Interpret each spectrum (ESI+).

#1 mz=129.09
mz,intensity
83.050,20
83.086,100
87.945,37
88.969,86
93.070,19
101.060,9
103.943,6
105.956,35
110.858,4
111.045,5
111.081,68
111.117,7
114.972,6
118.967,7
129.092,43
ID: By mass alone: 83.086 C6H11+. It comes off at 25 s.

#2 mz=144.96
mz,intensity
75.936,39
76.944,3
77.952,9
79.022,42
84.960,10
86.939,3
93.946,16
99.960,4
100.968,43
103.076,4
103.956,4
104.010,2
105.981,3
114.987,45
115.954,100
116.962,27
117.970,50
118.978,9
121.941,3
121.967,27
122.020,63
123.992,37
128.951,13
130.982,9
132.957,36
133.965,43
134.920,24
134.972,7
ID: Likely inorganic or metal-containing ion. Estimated probability 0.80. It comes off at 30 s.

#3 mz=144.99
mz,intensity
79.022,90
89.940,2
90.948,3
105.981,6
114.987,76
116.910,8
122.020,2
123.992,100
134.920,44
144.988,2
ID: Likely inorganic or metal-containing ion. This scan alone may not settle the call. Estimated probability 0.67. It comes off at 31 s.

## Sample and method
MS platform: Q Exactive
Preparation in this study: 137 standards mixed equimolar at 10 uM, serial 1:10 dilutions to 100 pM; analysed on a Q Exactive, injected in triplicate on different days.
Material: mixture of 137 standard compounds
Method: Q Exactive
Dose: 10 nM
Run type: standard
Project: 137 Standarts QE No Background
Accession: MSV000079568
